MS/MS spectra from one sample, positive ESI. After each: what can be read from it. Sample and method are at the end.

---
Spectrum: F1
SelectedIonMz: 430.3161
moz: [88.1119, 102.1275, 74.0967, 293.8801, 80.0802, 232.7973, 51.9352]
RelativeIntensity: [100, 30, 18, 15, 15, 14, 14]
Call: Ranked ion formulas (unconfirmed): C23H44NO6+, score 0.75. If C23H44NO6+: fragment formulas: 102.1275 C6H16N+, 88.1119 C5H14N+, 74.0967 C4H12N+. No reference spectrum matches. The spectrum may be mixed. It comes off at 1147 s. CE 30.

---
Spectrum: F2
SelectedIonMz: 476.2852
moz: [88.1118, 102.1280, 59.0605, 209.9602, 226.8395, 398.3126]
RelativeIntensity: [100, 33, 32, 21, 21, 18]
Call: Fragments with one fitting formula: 102.1280 C6H16N+, 88.1118 C5H14N+, 59.0605 C2H7N2+. No formula scored well. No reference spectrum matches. The spectrum may be mixed. It comes off at 1148 s. CE 30.

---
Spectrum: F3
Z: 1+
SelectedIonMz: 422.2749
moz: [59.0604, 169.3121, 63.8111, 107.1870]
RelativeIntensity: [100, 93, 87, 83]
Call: Tentative composition C20H40NO8+. Another ion of the same compound would help confirm this. Much of the strong signal is not assigned to this ion. The spectrum may be mixed. It comes off at 1152 s. CE 30.

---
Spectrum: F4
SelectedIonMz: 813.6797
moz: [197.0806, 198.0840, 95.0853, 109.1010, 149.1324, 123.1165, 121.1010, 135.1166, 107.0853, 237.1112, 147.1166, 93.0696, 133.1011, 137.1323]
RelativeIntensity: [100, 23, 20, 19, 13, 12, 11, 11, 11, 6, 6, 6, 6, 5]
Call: Tentative composition C51H90NO6+. The spectrum may be mixed. It comes off at 1164 s. CE 30.

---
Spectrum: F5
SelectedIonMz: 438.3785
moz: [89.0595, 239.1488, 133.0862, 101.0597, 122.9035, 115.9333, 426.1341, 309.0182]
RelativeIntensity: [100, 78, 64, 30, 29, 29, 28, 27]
ion: [null, "C10H23O6+", null, "C5H9O2+", null, null, null, null]
Call: Likely formula C23H48O6 ([M+NH4]+, ion C23H52NO6+). Likely class: Organooxygen compounds. It comes off at 1167 s. CE 30.
Candidates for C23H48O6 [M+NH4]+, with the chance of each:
- 2-[2-[2-[2-(2-tridecoxyethoxy)ethoxy]ethoxy]ethoxy]ethanol, CCCCCCCCCCCCCOCCOCCOCCOCCOCCO: 15%
- CCCCCCCCCCCC(C)OCCOCCOCCOCCOCCO (in silico): 5%
- not listed: 80%

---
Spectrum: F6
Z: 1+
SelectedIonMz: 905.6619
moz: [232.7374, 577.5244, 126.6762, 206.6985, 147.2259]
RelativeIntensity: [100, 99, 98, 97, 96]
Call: Tentative composition C58H90NaO6+. Another ion of the same compound would help confirm this. Much of the strong signal is not assigned to this ion. It comes off at 1168 s. CE 30.

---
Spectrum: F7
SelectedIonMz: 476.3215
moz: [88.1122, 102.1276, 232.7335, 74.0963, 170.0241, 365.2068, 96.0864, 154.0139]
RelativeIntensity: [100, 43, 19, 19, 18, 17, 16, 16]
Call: Fragments with one fitting formula: 102.1276 C6H16N+, 88.1122 C5H14N+, 74.0963 C4H12N+. No formula scored well. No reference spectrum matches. The spectrum may be mixed. It comes off at 1168 s. CE 30.

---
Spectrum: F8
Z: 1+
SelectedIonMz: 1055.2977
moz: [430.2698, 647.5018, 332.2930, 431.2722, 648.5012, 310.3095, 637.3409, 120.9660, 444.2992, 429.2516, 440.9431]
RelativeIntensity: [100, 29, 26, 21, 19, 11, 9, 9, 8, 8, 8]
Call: Likely siloxane background ion. A better scan would help confirm this. It comes off at 1169 s. CE 30.

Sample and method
MS platform: Thermo Orbitrap ID-X Tribrid
Run type: pooled QC
Method: positive mode lipidomics, C18
Sample: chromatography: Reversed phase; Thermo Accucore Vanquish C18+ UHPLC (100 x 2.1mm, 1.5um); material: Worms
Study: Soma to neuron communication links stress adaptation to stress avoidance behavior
